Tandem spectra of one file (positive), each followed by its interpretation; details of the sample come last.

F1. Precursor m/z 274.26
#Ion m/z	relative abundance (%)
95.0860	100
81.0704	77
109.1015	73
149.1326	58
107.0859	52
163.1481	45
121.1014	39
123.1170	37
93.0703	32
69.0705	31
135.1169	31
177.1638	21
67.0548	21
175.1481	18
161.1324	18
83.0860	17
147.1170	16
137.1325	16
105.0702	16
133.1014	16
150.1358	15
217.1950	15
Best ion formula, uncertain: C20H33+. What was isolated is the M+1 isotope of that ion. Confidence 0.80. RT 460 s.

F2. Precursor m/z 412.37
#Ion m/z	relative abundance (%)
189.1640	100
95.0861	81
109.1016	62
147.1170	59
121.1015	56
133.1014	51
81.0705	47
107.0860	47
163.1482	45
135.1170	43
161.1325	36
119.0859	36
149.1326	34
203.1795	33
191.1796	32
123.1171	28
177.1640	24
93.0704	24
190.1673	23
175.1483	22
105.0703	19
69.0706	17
Small ions: 163.1482 C12H19+, 161.1325 C12H17+, 149.1326 C11H17+, 147.1170 C11H15+, 133.1014 C10H13+, 123.1171 C9H15+, 119.0859 C9H11+, 109.1016 C8H13+, 107.0860 C8H11+, 105.0703 C8H9+, 95.0861 C7H11+, 93.0704 C7H9+, 81.0705 C6H9+. RT 457 s.

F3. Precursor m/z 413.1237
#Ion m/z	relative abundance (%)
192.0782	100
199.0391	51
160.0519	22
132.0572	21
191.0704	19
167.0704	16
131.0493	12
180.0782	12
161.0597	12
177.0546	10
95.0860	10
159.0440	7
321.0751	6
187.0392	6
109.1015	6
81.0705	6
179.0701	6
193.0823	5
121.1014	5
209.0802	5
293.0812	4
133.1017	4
Small ions: 109.1015 C8H13+, 95.0860 C7H11+, 81.0705 C6H9+. RT 459 s.

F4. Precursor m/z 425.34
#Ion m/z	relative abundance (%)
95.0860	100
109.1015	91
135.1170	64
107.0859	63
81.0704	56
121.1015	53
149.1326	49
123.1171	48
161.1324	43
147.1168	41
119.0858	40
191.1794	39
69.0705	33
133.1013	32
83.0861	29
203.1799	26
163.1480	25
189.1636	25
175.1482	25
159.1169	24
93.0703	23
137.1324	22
Small ions: 163.1480 C12H19+, 161.1324 C12H17+, 159.1169 C12H15+, 149.1326 C11H17+, 147.1168 C11H15+, 137.1324 C10H17+, 133.1013 C10H13+, 123.1171 C9H15+, 119.0858 C9H11+, 109.1015 C8H13+, 107.0859 C8H11+, 95.0860 C7H11+, 93.0703 C7H9+, 83.0861 C6H11+, 81.0704 C6H9+, 69.0705 C5H9+. RT 452 s.

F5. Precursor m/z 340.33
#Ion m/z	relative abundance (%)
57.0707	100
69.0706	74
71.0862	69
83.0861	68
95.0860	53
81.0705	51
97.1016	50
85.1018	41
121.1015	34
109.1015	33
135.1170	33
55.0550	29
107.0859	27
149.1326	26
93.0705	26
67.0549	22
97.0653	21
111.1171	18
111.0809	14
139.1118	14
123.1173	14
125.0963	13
Best ion formula, uncertain: C22H43O2+. What was isolated is the M+1 isotope of that ion. Confidence 0.80. RT 458 s.

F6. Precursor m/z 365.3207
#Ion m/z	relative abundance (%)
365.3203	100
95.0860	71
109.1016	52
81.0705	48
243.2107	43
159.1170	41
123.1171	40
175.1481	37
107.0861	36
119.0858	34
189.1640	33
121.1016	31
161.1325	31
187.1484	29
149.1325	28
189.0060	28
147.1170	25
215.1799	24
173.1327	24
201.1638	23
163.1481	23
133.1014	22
Small ions: 173.1327 C13H17+, 163.1481 C12H19+, 161.1325 C12H17+, 159.1170 C12H15+, 149.1325 C11H17+, 147.1170 C11H15+, 133.1014 C10H13+, 123.1171 C9H15+, 119.0858 C9H11+, 109.1016 C8H13+, 107.0861 C8H11+, 95.0860 C7H11+, 81.0705 C6H9+. RT 451 s.

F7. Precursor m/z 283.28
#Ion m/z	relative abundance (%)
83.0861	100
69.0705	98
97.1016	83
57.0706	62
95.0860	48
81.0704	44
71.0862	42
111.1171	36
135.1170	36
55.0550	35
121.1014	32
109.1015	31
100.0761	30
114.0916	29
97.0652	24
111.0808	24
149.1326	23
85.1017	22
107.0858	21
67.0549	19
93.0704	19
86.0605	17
Small ions: 83.0861 C6H11+, 81.0704 C6H9+, 71.0862 C5H11+, 69.0705 C5H9+, 67.0549 C5H7+. RT 452 s.

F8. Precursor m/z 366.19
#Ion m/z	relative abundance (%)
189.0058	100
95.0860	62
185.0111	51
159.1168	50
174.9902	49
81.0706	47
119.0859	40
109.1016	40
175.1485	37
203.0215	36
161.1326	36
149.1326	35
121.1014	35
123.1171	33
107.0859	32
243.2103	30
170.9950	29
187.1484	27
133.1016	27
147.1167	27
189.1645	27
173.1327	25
Small ions: 173.1327 C13H17+, 161.1326 C12H17+, 159.1168 C12H15+, 149.1326 C11H17+, 147.1167 C11H15+, 133.1016 C10H13+, 123.1171 C9H15+, 119.0859 C9H11+, 109.1016 C8H13+, 107.0859 C8H11+, 95.0860 C7H11+, 81.0706 C6H9+. RT 452 s.

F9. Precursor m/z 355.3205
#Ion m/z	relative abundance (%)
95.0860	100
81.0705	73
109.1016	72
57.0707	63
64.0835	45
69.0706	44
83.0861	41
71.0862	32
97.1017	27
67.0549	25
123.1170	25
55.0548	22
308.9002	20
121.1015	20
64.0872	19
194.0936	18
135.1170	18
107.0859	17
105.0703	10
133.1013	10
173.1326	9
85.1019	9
Small ions: 133.1013 C10H13+, 123.1170 C9H15+, 109.1016 C8H13+, 107.0859 C8H11+, 105.0703 C8H9+, 97.1017 C7H13+, 95.0860 C7H11+, 83.0861 C6H11+, 81.0705 C6H9+, 71.0862 C5H11+, 67.0549 C5H7+, 55.0548 C4H7+. RT 459 s.

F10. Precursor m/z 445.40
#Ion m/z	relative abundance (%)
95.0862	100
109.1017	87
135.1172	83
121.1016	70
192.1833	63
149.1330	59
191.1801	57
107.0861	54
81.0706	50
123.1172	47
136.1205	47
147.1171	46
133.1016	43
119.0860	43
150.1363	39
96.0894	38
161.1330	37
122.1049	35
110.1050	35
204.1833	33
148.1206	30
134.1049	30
Small ions: 161.1330 C12H17+, 149.1330 C11H17+, 147.1171 C11H15+, 133.1016 C10H13+, 123.1172 C9H15+, 119.0860 C9H11+, 109.1017 C8H13+, 107.0861 C8H11+, 95.0862 C7H11+, 81.0706 C6H9+. RT 454 s.

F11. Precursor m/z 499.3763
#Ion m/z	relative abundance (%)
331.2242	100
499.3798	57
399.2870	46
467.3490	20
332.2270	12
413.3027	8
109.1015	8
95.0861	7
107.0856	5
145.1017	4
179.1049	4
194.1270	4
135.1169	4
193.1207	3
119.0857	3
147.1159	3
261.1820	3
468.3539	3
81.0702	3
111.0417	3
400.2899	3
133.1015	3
Small ions: 109.1015 C8H13+, 95.0861 C7H11+. RT 448 s.

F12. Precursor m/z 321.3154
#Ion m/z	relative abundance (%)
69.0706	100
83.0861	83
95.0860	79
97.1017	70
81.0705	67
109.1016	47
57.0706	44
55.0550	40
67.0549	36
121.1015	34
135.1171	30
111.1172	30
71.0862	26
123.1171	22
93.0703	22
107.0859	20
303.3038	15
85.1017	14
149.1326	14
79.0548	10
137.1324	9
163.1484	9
Small ions: 163.1484 C12H19+, 149.1326 C11H17+, 137.1324 C10H17+, 123.1171 C9H15+, 111.1172 C8H15+, 109.1016 C8H13+, 107.0859 C8H11+, 97.1017 C7H13+, 95.0860 C7H11+, 93.0703 C7H9+, 85.1017 C6H13+, 83.0861 C6H11+, 81.0705 C6H9+, 79.0548 C6H7+, 71.0862 C5H11+. RT 458 s.

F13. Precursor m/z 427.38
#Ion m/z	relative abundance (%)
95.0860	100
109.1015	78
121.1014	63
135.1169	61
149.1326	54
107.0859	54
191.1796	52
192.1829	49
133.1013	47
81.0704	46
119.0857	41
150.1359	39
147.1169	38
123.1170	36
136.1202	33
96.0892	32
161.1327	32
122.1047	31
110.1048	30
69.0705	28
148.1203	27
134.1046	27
Small ions: 161.1327 C12H17+, 149.1326 C11H17+, 147.1169 C11H15+, 133.1013 C10H13+, 123.1170 C9H15+, 119.0857 C9H11+, 109.1015 C8H13+, 107.0859 C8H11+, 95.0860 C7H11+, 81.0704 C6H9+, 69.0705 C5H9+. RT 447 s.

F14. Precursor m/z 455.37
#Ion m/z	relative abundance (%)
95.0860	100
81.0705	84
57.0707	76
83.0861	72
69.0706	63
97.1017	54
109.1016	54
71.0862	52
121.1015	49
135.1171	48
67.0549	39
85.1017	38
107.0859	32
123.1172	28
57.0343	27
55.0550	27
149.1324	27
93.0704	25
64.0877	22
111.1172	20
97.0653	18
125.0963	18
Small ions: 149.1324 C11H17+, 125.0963 C8H13O+, 123.1172 C9H15+, 111.1172 C8H15+, 109.1016 C8H13+, 107.0859 C8H11+, 97.1017 C7H13+, 97.0653 C6H9O+, 95.0860 C7H11+, 93.0704 C7H9+, 85.1017 C6H13+, 83.0861 C6H11+, 81.0705 C6H9+, 71.0862 C5H11+. RT 457 s.

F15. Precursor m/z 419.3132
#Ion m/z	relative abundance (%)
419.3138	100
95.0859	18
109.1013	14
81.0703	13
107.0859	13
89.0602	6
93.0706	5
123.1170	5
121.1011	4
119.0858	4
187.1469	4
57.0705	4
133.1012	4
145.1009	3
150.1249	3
Small ions: 145.1009 C11H13+, 133.1012 C10H13+, 123.1170 C9H15+, 119.0858 C9H11+, 109.1013 C8H13+, 107.0859 C8H11+, 95.0859 C7H11+, 93.0706 C7H9+, 89.0602 C4H9O2+, 81.0703 C6H9+, 57.0705 C4H9+. RT 455 s.

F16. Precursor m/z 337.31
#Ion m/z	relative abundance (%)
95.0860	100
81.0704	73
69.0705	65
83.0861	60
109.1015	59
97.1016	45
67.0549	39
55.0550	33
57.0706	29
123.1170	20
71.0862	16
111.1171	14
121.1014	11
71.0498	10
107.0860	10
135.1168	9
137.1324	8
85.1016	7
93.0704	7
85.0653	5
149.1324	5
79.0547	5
Small ions: 149.1324 C11H17+, 137.1324 C10H17+, 123.1170 C9H15+, 111.1171 C8H15+, 109.1015 C8H13+, 107.0860 C8H11+, 97.1016 C7H13+, 95.0860 C7H11+, 93.0704 C7H9+, 85.1016 C6H13+, 85.0653 C5H9O+, 83.0861 C6H11+, 81.0704 C6H9+, 71.0862 C5H11+, 71.0498 C4H7O+, 69.0705 C5H9+, 67.0549 C5H7+. RT 459 s.

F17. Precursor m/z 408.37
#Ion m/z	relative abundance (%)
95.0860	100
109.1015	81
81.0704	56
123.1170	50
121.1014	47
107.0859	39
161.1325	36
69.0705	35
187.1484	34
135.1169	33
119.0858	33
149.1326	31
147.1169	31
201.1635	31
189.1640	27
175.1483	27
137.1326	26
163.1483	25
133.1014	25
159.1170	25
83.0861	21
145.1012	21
Best ion formula, uncertain: C30H47+. What was isolated is the M+1 isotope of that ion. Confidence 0.87. RT 452 s.

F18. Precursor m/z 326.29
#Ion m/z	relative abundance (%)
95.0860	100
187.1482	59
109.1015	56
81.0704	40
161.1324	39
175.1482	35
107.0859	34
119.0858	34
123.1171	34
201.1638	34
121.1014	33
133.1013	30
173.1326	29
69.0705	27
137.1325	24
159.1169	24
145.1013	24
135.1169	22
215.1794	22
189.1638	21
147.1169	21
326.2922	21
Small ions: 123.1171 C9H15+, 119.0858 C9H11+, 109.1015 C8H13+, 107.0859 C8H11+, 95.0860 C7H11+, 81.0704 C6H9+, 69.0705 C5H9+. RT 448 s.

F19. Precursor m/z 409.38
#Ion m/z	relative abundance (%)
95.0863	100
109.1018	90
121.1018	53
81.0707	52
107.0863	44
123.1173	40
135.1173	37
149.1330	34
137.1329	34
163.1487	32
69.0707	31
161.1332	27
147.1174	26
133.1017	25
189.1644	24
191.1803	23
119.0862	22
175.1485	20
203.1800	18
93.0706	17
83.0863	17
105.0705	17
Small ions: 163.1487 C12H19+, 161.1332 C12H17+, 149.1330 C11H17+, 147.1174 C11H15+, 137.1329 C10H17+, 133.1017 C10H13+, 123.1173 C9H15+, 119.0862 C9H11+, 109.1018 C8H13+, 107.0863 C8H11+, 105.0705 C8H9+, 95.0863 C7H11+. RT 452 s.

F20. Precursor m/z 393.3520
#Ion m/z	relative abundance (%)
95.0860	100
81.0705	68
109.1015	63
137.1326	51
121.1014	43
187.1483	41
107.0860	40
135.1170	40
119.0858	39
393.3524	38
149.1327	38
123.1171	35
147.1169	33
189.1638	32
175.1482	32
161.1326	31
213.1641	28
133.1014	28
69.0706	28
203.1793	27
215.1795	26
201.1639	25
Small ions: 161.1326 C12H17+, 149.1327 C11H17+, 147.1169 C11H15+, 137.1326 C10H17+, 133.1014 C10H13+, 123.1171 C9H15+, 119.0858 C9H11+, 109.1015 C8H13+, 107.0860 C8H11+, 95.0860 C7H11+, 81.0705 C6H9+. RT 458 s.

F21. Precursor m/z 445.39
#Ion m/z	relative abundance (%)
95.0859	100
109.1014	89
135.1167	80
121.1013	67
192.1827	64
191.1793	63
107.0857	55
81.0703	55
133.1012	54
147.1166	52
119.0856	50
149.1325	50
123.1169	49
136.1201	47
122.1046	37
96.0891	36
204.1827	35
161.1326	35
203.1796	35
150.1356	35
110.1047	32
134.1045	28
Small ions: 161.1326 C12H17+, 149.1325 C11H17+, 147.1166 C11H15+, 133.1012 C10H13+, 123.1169 C9H15+, 119.0856 C9H11+, 109.1014 C8H13+, 107.0857 C8H11+, 95.0859 C7H11+, 81.0703 C6H9+. RT 447 s.

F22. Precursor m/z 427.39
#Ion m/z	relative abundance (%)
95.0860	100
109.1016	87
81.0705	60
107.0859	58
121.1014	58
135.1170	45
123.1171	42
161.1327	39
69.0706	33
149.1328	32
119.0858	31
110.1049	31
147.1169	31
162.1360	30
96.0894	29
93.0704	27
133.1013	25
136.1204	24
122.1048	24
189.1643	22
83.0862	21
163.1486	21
Small ions: 163.1486 C12H19+, 161.1327 C12H17+, 149.1328 C11H17+, 147.1169 C11H15+, 133.1013 C10H13+, 123.1171 C9H15+, 119.0858 C9H11+, 109.1016 C8H13+, 107.0859 C8H11+, 95.0860 C7H11+, 93.0704 C7H9+, 83.0862 C6H11+, 81.0705 C6H9+. RT 451 s.

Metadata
Source: Euphorbiaceae
Mass spectrometer: Q-Exactive Plus
Preparation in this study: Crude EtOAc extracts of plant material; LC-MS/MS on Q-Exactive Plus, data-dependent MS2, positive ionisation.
Material: plant crude extract
Extract: ethyl acetate
Setting: New Caledonia
Method: Q-Exactive Plus, ddMS2, positive mode
Dataset: New Caledonian Euphorbiaceae part2
